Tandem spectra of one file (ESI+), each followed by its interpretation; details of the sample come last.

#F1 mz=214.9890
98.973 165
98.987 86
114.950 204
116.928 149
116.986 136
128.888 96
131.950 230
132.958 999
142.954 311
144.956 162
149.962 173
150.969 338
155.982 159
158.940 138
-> Likely inorganic or metal-containing ion. A better scan would help confirm this. Eluted at 4 s.

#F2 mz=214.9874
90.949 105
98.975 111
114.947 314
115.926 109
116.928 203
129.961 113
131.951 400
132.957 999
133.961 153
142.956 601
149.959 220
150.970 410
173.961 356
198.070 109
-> Likely inorganic or metal-containing ion. Eluted at 7 s.

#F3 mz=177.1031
104.049 38
118.055 41
119.059 50 C7H7N2+ loss of C3H6O
120.063 45
131.060 295 C8H7N2+ loss of C2H6O
132.070 240
133.075 88
144.069 46
159.092 999 C10H11N2+ loss of H2O
160.093 103
177.103 118 C10H13N2O+ (precursor)
-> Ion C10H13N2O+, likely [M+H]+ of C10H12N2O; structure open. A better scan would help confirm this. Eluted at 51 s.
Chance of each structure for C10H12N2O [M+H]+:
3-(1H-benzimidazol-2-yl)propan-1-ol, OCCCc1nc2ccccc2[nH]1 32%
none of these 68%

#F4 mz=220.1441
119.061 136 C7H7N2+
131.059 473 C8H7N2+ loss of C4H11NO
131.899 131
132.066 117
133.078 369 C8H9N2+ loss of C4H9NO
142.180 119
144.078 150
145.073 124
159.091 999 C10H11N2+ loss of C2H7NO
160.096 145
162.077 128
202.099 285
203.109 188
220.141 145
-> Tentative composition C12H18N3O+. Eluted at 51 s.

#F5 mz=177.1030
105.047 79
105.985 95
107.118 80
118.050 72
119.061 276 C7H7N2+ loss of C3H6O
130.063 69
131.061 496 C8H7N2+ loss of C2H6O
132.065 207
133.073 71
145.079 188
158.082 83
159.093 999 C10H11N2+ loss of H2O
160.095 175
177.106 149
-> Ion C10H13N2O+, likely [M+H]+ of C10H12N2O; structure open. A better scan would help confirm this. Eluted at 52 s.
Chance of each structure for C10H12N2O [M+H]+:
3-(1H-benzimidazol-2-yl)propan-1-ol, OCCCc1nc2ccccc2[nH]1 37%
none of these 63%

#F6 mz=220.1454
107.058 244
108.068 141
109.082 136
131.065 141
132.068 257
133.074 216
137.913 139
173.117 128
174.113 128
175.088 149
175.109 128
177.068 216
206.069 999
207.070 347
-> Tentative composition C12H18N3O+. A better scan would help confirm this. Some main peaks are unassigned, so the spectrum may be mixed. Eluted at 54 s.

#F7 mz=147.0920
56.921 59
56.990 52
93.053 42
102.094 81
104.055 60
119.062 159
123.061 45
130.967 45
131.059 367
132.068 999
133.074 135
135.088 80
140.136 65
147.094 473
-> Losses from the precursor: C2H4 to 119.062. Formula candidates: C9H11N2+ 0.73. Top candidate: [M+H]+ of C9H10N2. If C9H11N2+: fragment formulas: 131.059 C8H7N2+, 119.062 C7H7N2+. Eluted at 59 s.

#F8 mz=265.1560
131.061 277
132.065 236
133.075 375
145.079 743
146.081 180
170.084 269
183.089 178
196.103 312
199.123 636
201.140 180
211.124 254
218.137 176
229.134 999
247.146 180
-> Losses from the precursor: H2O to 247.146, 2 H2O to 229.134, 3 H2O to 211.124, CH2O2 + H2O to 201.140. Formula candidates: C12H26O4P+ 0.61. Top candidate: [M+H]+ of C12H25O4P. Eluted at 64 s.

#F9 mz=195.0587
88.989 60
106.054 76
118.050 93
146.068 56
148.109 70
149.017 170 C7H5N2S+ loss of C2H6O
150.024 999
151.031 239 C7H7N2S+ loss of C2H4O
151.125 104
152.022 149
152.039 60
177.047 103 C9H9N2S+ loss of H2O
179.119 122
195.059 236 C9H11N2OS+ (precursor)
-> Tentative composition C9H11N2OS+. A better scan would help confirm this. Eluted at 66 s.

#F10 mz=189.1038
118.056 150
119.063 245
128.077 141
130.987 233
131.060 999 C8H7N2+ loss of C3H6O
132.067 657
145.076 550 C9H9N2+ loss of C2H4O
145.099 202
146.085 256
160.115 153
161.106 144 C10H13N2+ loss of CO
171.093 176 C11H11N2+ loss of H2O
182.788 170
189.102 950 C11H13N2O+ (precursor)
-> [M+H]+ of C11H12N2O; best candidate, uncertain: 4-(1H-benzimidazol-2-yl)butan-2-one, CC(=O)CCc1nc2ccccc2[nH]1. A better scan would help confirm this. Eluted at 67 s.
Chance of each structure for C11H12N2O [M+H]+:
4-(1H-benzimidazol-2-yl)butan-2-one, CC(=O)CCc1nc2ccccc2[nH]1 56%
3-methyl-3,4-dihydro-1H-[1,4]oxazino[4,3-a]benzimidazole, CC1Cn2c(nc3ccccc32)CO1 3%
none of these 41%

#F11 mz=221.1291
131.060 338 C8H7N2+ loss of C4H10O2
132.068 532
143.063 153
144.069 200
145.077 553 C9H9N2+ loss of C3H8O2
157.077 373 C10H9N2+ loss of C2H8O2
170.085 228
172.101 504
173.109 767 C11H13N2+ loss of CH4O2
175.084 260
183.092 320
185.110 311
203.118 350 C12H15N2O+ loss of H2O
221.130 999 C12H17N2O2+ (precursor)
-> Tentative composition C12H17N2O2+. Eluted at 69 s.

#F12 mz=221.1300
131.061 322 C8H7N2+ loss of C4H10O2
132.068 444
144.069 142
145.076 479 C9H9N2+ loss of C3H8O2
169.075 260 C11H9N2+ loss of CH8O2
170.085 219
171.089 160
172.100 283
173.108 594 C11H13N2+ loss of CH4O2
175.088 155 C10H11N2O+ loss of C2H6O
183.094 164
185.108 265 C12H13N2+ loss of 2 H2O
203.119 152 C12H15N2O+ loss of H2O
221.129 999 C12H17N2O2+ (precursor)
-> Tentative composition C12H17N2O2+. Eluted at 70 s.

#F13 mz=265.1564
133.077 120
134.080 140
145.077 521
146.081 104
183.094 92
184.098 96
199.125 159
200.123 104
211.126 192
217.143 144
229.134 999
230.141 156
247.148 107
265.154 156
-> Losses from the precursor: H2O to 247.148, 3 H2O to 211.126. By mass alone: 134.080 C5H12NO3+. Formula candidates: C12H26O4P+ 0.47; C14H21N2O3+ 0.08. Eluted at 70 s.

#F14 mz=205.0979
47.919 120
92.052 161
104.049 104 C7H6N+
119.059 139 C7H7N2+ loss of C4H6O2
131.059 366 C8H7N2+ loss of C3H6O2
132.067 295
133.076 189 C8H9N2+ loss of C3H4O2
145.077 123 C9H9N2+ loss of C2H4O2
159.091 999 C10H11N2+ loss of CH2O2
160.094 158
161.077 102
185.072 97
187.088 583 C11H11N2O+ loss of H2O
188.099 99
-> [M+H]+ of C11H12N2O2; best candidate, uncertain: 4-(1H-benzimidazol-2-yl)butanoic acid, O=C(O)CCCc1nc2ccccc2[nH]1. Eluted at 71 s.
Chance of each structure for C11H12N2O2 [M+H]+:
4-(1H-benzimidazol-2-yl)butanoic acid, O=C(O)CCCc1nc2ccccc2[nH]1 60%
4-(1H-pyrrolo[3,2-c]pyridin-4-yl)butanoic acid, O=C(O)CCCc1nccc2[nH]ccc12 9%
none of these 31%

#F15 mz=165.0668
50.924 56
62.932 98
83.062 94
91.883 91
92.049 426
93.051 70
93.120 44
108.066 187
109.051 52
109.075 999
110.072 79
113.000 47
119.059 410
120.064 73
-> Formula candidates: C8H9N2O2+ 0.59. Top candidate: [M+H]+ of C8H8N2O2. If C8H9N2O2+: fragments: 119.059 C7H7N2+, 109.075 C6H9N2+, 92.049 C6H6N+, 83.062 C4H7N2+. Eluted at 82 s.

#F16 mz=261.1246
98.973 399
131.058 683
132.064 495 C5H10NO3+
133.074 383 C8H9N2+
145.076 472 C9H9N2+
173.108 399 C11H13N2+ loss of C3H4O3
183.092 371 C12H11N2+ loss of C2H6O3
197.108 238 C13H13N2+ loss of CH2O2 + H2O
201.103 999 C12H13N2O+ loss of C2H4O2
202.107 360
215.119 555 C13H15N2O+ loss of CH2O2
225.100 307 C14H13N2O+ loss of 2 H2O
243.114 765 C14H15N2O2+ loss of H2O
261.124 781 C14H17N2O3+ (precursor)
-> Tentative composition C14H17N2O3+. A better scan would help confirm this. Eluted at 91 s.

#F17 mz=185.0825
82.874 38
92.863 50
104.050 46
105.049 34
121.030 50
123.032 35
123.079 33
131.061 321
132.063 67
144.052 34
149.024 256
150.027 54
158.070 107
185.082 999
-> Tentative composition C10H9N4+. A better scan would help confirm this. Eluted at 111 s.

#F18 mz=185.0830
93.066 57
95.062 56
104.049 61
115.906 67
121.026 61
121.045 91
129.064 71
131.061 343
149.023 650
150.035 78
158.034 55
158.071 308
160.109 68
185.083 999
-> Tentative composition C10H9N4+. A better scan would help confirm this. Eluted at 113 s.

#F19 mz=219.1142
68.890 42
98.975 71
104.045 44
119.062 41
131.037 49
131.059 290 C8H7N2+ loss of C4H8O2
132.067 641
145.075 75 C9H9N2+ loss of C3H6O2
157.078 63 C10H9N2+ loss of C2H6O2
158.088 114
159.092 71 C10H11N2+ loss of C2H4O2
173.107 999 C11H13N2+ loss of CH2O2
174.111 90
201.102 701 C12H13N2O+ loss of H2O
-> [M+H]+ of C12H14N2O2; best candidate, uncertain: 5-(1H-benzimidazol-2-yl)pentanoic acid, O=C(O)CCCCc1nc2ccccc2[nH]1. Eluted at 123 s.
Chance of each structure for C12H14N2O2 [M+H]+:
5-(1H-benzimidazol-2-yl)pentanoic acid, O=C(O)CCCCc1nc2ccccc2[nH]1 52%
5-pyrazolo[1,5-a]pyridin-2-ylpentanoic acid, O=C(O)CCCCc1cc2ccccn2n1 3%
none of these 45%

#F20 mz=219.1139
131.060 350 C8H7N2+ loss of C4H8O2
132.067 550
133.067 61
145.076 151 C9H9N2+ loss of C3H6O2
157.073 32
158.084 74
159.088 60
160.092 35
173.108 999 C11H13N2+ loss of CH2O2
174.111 106
201.103 537 C12H13N2O+ loss of H2O
202.104 64
219.113 137 C12H15N2O2+ (precursor)
-> [M+H]+ of C12H14N2O2; best candidate, uncertain: 5-(1H-benzimidazol-2-yl)pentanoic acid, O=C(O)CCCCc1nc2ccccc2[nH]1. Eluted at 124 s.
Chance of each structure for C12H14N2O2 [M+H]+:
5-(1H-benzimidazol-2-yl)pentanoic acid, O=C(O)CCCCc1nc2ccccc2[nH]1 53%
5-pyrazolo[1,5-a]pyridin-2-ylpentanoic acid, O=C(O)CCCCc1cc2ccccn2n1 3%
none of these 44%

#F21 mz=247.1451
131.060 310 C8H7N2+
132.068 220
133.077 376 C8H9N2+
145.078 717 C9H9N2+
169.075 119 C11H9N2+ loss of C3H10O2
172.114 129 C12H14N+ loss of C2H5NO2
183.090 179 C12H11N2+ loss of C2H8O2
195.089 146
199.124 619 C13H15N2+ loss of CH4O2
200.127 210
211.126 187
217.139 165
229.134 999 C14H17N2O+ loss of H2O
247.142 409 C14H19N2O2+ (precursor)
-> Tentative composition C14H19N2O2+. A better scan would help confirm this. Eluted at 129 s.

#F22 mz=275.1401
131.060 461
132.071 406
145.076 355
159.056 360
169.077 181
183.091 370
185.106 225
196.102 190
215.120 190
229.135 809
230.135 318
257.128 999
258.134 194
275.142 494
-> Losses from the precursor: CH2O2 to 229.135, C2H4O2 to 215.120. Formula candidates: C15H19N2O3+ 0.49. Eluted at 133 s.

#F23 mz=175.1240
68.062 53
72.934 59
118.046 96
119.060 424 C7H7N2+ loss of C4H8
133.069 51
134.071 53
134.968 52
145.077 491 C9H9N2+ loss of C2H6
155.942 52
159.092 999 C10H11N2+ loss of CH4
159.807 66
160.098 948
161.104 90
175.123 739 C11H15N2+ (precursor)
-> Ion C11H15N2+, likely [M+H]+ of C11H14N2; structure open. Eluted at 145 s.
Chance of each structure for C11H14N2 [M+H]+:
2-tert-butyl-1H-benzimidazole, CC(C)(C)c1nc2ccccc2[nH]1 20%
none of these 80%

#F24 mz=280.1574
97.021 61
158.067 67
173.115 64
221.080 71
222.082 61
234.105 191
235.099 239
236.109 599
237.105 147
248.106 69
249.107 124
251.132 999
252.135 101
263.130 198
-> Losses from the precursor: NH3 to 263.130, C2H7N to 235.099. Eluted at 151 s.

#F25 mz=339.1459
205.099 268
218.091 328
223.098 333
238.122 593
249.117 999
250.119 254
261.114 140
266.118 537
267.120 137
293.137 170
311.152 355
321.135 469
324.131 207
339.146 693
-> Losses from the precursor: H2O to 321.135, CO to 311.152. Formula candidates: C18H19N4O3+ 0.22. Eluted at 153 s.

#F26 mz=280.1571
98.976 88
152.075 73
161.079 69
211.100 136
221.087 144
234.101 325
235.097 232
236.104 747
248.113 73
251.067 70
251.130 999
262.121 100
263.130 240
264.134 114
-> Losses from the precursor: NH3 to 263.130. Eluted at 153 s.

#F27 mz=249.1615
131.060 622 C8H7N2+
132.068 175
133.076 113 C8H9N2+
145.077 527 C9H9N2+
146.082 124
169.075 106 C11H9N2+ loss of C3H12O2
171.091 122 C11H11N2+ loss of C3H10O2
183.091 209 C12H11N2+ loss of C2H10O2
185.108 111 C12H13N2+ loss of C2H8O2
213.139 999 C14H17N2+ loss of 2 H2O
214.138 200
231.149 377 C14H19N2O+ loss of H2O
232.148 121
249.162 328 C14H21N2O2+ (precursor)
-> Tentative composition C14H21N2O2+. This ion alone may not settle the call. Eluted at 157 s.

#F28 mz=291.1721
131.060 189 C8H7N2+
132.066 132 C5H10NO3+
133.078 140
145.076 156 C9H9N2+
183.093 128
185.111 72
197.108 260 C13H13N2+ loss of C3H10O3
213.138 97 C14H17N2+ loss of C2H6O3
237.137 88 C16H17N2+ loss of 3 H2O
243.150 178 C15H19N2O+ loss of CH4O2
255.151 999 C16H19N2O+ loss of 2 H2O
256.154 182
273.163 202
274.168 100
-> Ion C16H23N2O3+, likely [M+H]+ of C16H22N2O3; structure open. Eluted at 157 s.

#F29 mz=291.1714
123.080 126 C8H11O+
131.061 172 C8H7N2+
132.069 207
133.076 84 C8H9N2+
145.077 312 C9H9N2+
169.077 70
183.092 90
197.108 137 C13H13N2+ loss of C3H10O3
198.113 96 C10H16NO3+ loss of C6H7N
213.139 230 C14H17N2+ loss of C2H6O3
237.136 69
255.150 999 C16H19N2O+ loss of 2 H2O
256.155 205
273.159 525 C16H21N2O2+ loss of H2O
-> Ion C16H23N2O3+, likely [M+H]+ of C16H22N2O3; structure open. Eluted at 158 s.

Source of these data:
Instrument: impact
Material: sea surface water
Extract: carbon solid-phase filter
Method: injection 20 uL
Study: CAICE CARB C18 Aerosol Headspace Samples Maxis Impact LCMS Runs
